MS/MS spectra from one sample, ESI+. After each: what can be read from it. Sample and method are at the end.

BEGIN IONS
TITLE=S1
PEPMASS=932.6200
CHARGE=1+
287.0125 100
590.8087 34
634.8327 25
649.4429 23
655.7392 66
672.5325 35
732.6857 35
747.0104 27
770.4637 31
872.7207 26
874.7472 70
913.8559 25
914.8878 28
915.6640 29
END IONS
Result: Ion formula probably C49H91NO13P+. A better scan would help confirm this. Some main peaks are unassigned, so the spectrum may be mixed. Eluted at 3142 s.

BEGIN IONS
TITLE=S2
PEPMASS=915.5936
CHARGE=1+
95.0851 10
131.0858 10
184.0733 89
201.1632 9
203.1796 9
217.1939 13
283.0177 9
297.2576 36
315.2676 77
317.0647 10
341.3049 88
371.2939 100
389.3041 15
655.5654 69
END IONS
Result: Low-mass fragments fit 131.0858 C10H11+, 95.0851 C7H11+. Eluted at 3149 s.

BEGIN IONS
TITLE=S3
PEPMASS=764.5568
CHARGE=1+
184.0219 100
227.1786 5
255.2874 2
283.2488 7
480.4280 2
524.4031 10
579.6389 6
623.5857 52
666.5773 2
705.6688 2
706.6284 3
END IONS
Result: Ion formula probably C44H79NO7P+. Another ion of the same compound would help confirm this. Some main peaks are unassigned, so the spectrum may be mixed. Eluted at 3132 s.

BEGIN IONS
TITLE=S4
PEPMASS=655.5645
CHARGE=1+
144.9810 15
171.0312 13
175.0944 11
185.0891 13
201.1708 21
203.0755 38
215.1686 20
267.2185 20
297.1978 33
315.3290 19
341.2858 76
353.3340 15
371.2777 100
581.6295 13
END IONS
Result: Composition C43H75O4+; not identified further. A better scan would help confirm this. Some main peaks are unassigned, so the spectrum may be mixed. Eluted at 3139 s.

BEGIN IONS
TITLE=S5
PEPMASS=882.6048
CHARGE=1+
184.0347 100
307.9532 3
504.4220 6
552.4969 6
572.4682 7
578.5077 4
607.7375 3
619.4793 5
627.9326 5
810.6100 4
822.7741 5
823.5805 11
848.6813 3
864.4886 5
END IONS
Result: Ion formula probably C45H89NO13P+. Another ion of the same compound would help confirm this. Eluted at 3137 s.

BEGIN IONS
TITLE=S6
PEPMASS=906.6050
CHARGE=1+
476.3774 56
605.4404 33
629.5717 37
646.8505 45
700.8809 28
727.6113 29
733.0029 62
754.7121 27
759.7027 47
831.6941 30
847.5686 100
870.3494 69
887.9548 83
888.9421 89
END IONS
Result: Ion formula probably C47H89NO13P+. Some main peaks are unassigned, so the spectrum may be mixed. Eluted at 3140 s.

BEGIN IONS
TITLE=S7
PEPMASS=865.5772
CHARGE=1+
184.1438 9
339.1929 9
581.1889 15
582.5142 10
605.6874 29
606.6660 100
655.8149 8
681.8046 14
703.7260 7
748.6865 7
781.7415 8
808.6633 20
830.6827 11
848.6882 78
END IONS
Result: Ion formula probably C45H86O13P+. Another ion of the same compound would help confirm this. Some main peaks are unassigned, so the spectrum may be mixed. Eluted at 3148 s.

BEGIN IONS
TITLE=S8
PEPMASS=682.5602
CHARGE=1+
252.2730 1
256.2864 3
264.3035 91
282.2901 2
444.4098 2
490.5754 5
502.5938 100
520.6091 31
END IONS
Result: Likely inorganic or metal-containing ion. Confidence 0.80. Eluted at 3138 s.

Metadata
Organism: Homo sapiens
Mass spectrometer: LTQ Orbitrap Velos
Preparation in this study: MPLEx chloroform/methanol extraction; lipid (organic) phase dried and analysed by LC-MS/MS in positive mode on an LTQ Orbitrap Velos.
Run details: treatment: MERS-CoV delta35 mutant infection; time: 3 hours; method: lipidomics, positive mode; material: Calu-3 2B4 cells
Project: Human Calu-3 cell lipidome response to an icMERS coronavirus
